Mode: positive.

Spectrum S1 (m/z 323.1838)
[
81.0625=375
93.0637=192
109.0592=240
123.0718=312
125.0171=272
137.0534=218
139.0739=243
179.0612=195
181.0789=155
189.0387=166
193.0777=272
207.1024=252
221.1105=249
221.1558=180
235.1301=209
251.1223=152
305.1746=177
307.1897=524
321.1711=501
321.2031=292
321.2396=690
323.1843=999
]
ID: Ion formula probably C18H27O5+. This spectrum alone may not be enough to confirm it. Much of the strong signal is not assigned to this ion. RT 3.0 min.

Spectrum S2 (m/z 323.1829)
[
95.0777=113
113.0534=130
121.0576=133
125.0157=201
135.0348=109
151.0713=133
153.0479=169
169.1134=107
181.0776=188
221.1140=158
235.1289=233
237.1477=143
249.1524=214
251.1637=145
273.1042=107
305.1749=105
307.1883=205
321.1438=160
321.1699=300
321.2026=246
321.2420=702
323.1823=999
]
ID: No confident formula. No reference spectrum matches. RT 3.1 min.

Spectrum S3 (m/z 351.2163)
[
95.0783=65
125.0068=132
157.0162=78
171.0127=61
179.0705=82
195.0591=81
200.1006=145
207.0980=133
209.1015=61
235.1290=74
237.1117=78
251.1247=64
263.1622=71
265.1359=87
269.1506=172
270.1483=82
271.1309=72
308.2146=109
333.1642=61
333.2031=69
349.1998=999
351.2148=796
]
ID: Ion formula probably C20H31O5+. RT 3.0 min.

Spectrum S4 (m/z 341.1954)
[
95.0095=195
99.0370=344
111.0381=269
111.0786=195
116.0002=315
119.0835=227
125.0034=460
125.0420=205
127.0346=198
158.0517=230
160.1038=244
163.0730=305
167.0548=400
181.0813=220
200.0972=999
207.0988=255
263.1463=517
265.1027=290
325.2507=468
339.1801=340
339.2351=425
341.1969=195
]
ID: Losses from the precursor: C6H6 to 263.1463. No confident formula. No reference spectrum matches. RT 3.0 min.

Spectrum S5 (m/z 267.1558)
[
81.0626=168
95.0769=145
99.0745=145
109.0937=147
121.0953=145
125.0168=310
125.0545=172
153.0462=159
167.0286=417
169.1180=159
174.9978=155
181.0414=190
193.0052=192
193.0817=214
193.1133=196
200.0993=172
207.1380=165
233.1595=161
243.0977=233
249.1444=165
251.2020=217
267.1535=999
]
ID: Losses from the precursor: H2O to 249.1444. No confident formula. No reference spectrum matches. RT 3.0 min.

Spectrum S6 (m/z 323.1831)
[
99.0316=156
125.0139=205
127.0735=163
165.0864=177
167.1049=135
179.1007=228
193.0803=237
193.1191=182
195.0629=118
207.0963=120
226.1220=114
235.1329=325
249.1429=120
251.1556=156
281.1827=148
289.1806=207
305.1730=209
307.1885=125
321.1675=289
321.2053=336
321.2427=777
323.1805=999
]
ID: Losses from the precursor: H2O to 305.1730. No confident formula. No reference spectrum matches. RT 3.1 min.

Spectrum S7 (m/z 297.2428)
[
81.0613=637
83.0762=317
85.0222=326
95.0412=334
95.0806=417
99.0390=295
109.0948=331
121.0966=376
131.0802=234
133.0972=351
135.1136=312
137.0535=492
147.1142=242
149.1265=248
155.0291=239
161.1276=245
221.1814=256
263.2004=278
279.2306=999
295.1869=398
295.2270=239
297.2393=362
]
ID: Composition C18H33O3+; not identified further. Much of the strong signal is not assigned to this ion. RT 3.1 min.

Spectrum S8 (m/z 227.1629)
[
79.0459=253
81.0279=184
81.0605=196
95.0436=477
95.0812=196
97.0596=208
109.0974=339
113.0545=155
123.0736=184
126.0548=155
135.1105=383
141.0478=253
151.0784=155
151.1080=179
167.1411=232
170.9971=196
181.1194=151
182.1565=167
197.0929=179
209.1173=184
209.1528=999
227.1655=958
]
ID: Losses from the precursor: H2O to 209.1528, C2H4O2 to 167.1411. No confident formula. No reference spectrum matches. RT 3.1 min.

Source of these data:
Source given for the study: Homo sapiens
MS platform: maXis
Sample metadata: method: C18 reverse phase, positive ESI, maXis Impact HD; medium: tryptic soy broth; extract: SPE, 100% methanol elution; material: culture supernatant; setting: aerobic
Data set: HMP cultures full set
